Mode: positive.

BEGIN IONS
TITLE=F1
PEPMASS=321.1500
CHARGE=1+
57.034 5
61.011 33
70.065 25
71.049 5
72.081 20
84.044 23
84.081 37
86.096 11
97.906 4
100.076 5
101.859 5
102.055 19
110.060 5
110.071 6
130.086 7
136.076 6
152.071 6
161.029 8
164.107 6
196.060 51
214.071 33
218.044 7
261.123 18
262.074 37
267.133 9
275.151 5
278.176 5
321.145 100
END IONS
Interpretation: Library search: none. Formula: undetermined. By mass alone: 110.071 C5H8N3+, 110.060 C6H8NO+, 102.055 C4H8NO2+, 100.076 C5H10NO+, 86.096 C5H12N+, 84.081 C5H10N+, 84.044 C4H6NO+, 72.081 C4H10N+, 71.049 C4H7O+, 70.065 C4H8N+, 57.034 C3H5O+. Often a marker: 86.096 (leucine or isoleucine immonium), 84.081 (lysine or pipecolate immonium), 84.044 (glutamate or glutamine fragment); isomers are possible. Eluted at 0.5 min.

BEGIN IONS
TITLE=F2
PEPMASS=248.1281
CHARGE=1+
74.060 4
84.081 100 C5H10N+
212.165 3
230.175 11
248.127 21 precursor
END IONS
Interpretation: Ion formula probably C14H18NO3+. Confidence 0.81. Eluted at 2.2 min.

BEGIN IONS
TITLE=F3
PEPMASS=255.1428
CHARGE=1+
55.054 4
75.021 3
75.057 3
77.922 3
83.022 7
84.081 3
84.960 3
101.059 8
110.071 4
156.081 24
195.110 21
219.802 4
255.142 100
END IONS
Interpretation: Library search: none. Formula: undetermined. By mass alone: 110.071 C5H8N3+, 101.059 C5H9O2+, 84.081 C5H10N+, 55.054 C4H7+. Often a marker: 110.071 (histidine immonium); isomers are possible. Eluted at 2.4 min.

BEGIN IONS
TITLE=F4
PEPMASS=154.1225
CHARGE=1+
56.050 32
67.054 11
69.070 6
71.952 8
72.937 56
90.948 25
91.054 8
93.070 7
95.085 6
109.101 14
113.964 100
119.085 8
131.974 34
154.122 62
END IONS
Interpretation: Ion formula C9H16NO+; adduct and structure open. Some main peaks are unassigned, so the spectrum may be mixed. Eluted at 2.6 min.

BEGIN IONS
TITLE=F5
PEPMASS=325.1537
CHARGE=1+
83.049 4 C5H7O+
84.081 4 C5H10N+
101.060 8 C5H9O2+
210.773 4
211.105 5
225.102 34 C14H13N2O+
306.206 6
325.155 100 precursor
END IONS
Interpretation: Ion formula probably C19H21N2O3+. This ion alone may not settle the call. Confidence 0.62. Eluted at 2.8 min.

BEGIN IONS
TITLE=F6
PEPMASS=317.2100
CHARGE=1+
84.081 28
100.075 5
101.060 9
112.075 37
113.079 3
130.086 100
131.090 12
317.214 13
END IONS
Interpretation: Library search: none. Formula: undetermined. By mass alone: 112.075 C6H10NO+, 101.060 C5H9O2+, 100.075 C5H10NO+, 84.081 C5H10N+. Often a marker: 84.081 (lysine or pipecolate immonium); isomers are possible. Eluted at 2.8 min.

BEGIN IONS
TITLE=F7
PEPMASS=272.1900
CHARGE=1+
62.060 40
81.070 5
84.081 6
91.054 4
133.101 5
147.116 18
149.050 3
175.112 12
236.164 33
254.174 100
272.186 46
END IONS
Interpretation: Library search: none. Formula: undetermined. By mass alone: 84.081 C5H10N+, 62.060 C2H8NO+. Eluted at 3.0 min.

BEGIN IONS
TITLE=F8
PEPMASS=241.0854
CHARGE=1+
53.071 3
84.081 5
93.069 5 C7H9+
107.049 100 C7H7O+
131.049 15 C9H7O+
147.044 8 C9H7O2+
159.064 5
181.048 5
224.115 4
241.086 28 precursor
END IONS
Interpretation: C15H13O3+; most likely C15H12O3 as [M+H]+. No structure assigned. Confidence 0.75. Eluted at 3.2 min.
Possible structures (probability): Phenoxodiol, Oc1ccc(C2=Cc3ccc(O)cc3OC2)cc1 as [M+H]+ 26%; 6a,11a-dihydro-6H-[1]benzofuro[3,2-c]chromen-3-ol, Oc1ccc2c(c1)OCC1c3ccccc3OC21 as [M+H]+ 6%; tetrahydrodaidzein, Oc1ccc(C2COc3cc(O)ccc3C2O)cc1 as [M+H-H2O]+ 4%; 4-(2H-chromen-3-yl)benzene-1,3-diol, Oc1ccc(C2=Cc3ccccc3OC2)c(O)c1 as [M+H]+ 4%; not listed 60%

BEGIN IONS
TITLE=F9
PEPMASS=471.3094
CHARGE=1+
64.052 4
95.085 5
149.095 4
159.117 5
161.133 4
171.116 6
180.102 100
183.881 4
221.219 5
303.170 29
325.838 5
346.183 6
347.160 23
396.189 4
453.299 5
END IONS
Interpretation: Ion formula probably C29H43O5+. A better scan would help confirm this. Some main peaks are unassigned, so the spectrum may be mixed. Eluted at 3.7 min.

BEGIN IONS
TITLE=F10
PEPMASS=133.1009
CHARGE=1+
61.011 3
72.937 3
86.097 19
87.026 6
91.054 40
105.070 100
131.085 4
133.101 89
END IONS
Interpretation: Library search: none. Formula: undetermined. Losses from the precursor: C2H4 to 105.070, C3H6 to 91.054. By mass alone: 105.070 C8H9+, 91.054 C7H7+. Often a marker: 91.054 (benzyl or tropylium); isomers are possible. Eluted at 3.8 min.

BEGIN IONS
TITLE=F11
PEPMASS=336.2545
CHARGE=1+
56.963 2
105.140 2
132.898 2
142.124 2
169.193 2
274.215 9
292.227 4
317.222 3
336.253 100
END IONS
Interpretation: Ion formula C20H34NO3+; adduct and structure open. A better scan would help confirm this. Eluted at 4.0 min.

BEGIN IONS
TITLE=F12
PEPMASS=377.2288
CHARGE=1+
107.085 7 C8H11+
358.271 8
359.218 14 C20H32NaO4+
377.230 100 precursor
END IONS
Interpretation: C20H34NaO5+; most likely C20H34O5 as [M+Na]+. No structure assigned. Confidence 0.71. Eluted at 4.4 min.
Possible structures for C20H34O5 [M+Na]+ (probability): alprostadil, CCCCCC(O)C=CC1C(O)CC(=O)C1CCCCCCC(=O)O 34%; not listed 66%

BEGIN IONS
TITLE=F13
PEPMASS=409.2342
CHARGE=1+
69.070 4 C5H9+
81.070 6 C6H9+
95.086 8 C7H11+
105.069 5 C8H9+
107.086 5 C8H11+
109.101 10 C8H13+
119.086 6 C9H11+
121.101 6 C9H13+
133.101 8 C10H13+
145.100 5 C11H13+
147.116 6 C11H15+
149.133 5 C11H17+
157.101 5 C12H13+
159.117 6 C12H15+
161.132 6 C12H17+
173.132 11 C13H17+
175.111 7 C12H15O+
185.132 7 C14H17+
189.127 9 C13H17O+
190.084 5
213.162 5
255.210 6 C19H27+
357.279 10
409.236 100 precursor
END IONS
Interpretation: C24H34NaO4+; most likely C24H34O4 as [M+Na]+. No structure assigned. Confidence 0.70. Eluted at 5.1 min.
Possible structures for C24H34O4 [M+Na]+ (probability): Bufalin, CC12CCC(O)CC1CCC1C2CCC2(C)C(c3ccc(=O)oc3)CCC12O 23%; not listed 77%

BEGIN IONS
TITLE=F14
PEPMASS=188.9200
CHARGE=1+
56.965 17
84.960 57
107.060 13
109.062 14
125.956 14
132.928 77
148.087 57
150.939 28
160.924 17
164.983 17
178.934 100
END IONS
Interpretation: Likely inorganic or metal-containing ion. Confidence 0.80. Eluted at 12.0 min.

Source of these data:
Sample origin: Mus musculus
MS platform: Q Exactive
Treatment: BBS (control)
Latitude and longitude as deposited: 42.06 N, 87.67 W
Material: stool
Sleep: ad libitum
Extract: methanol-water (1:1)
Time: surgery
Strain: C57BL/6N
Method: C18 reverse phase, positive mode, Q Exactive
Study: ONR Primary - Stool
Repository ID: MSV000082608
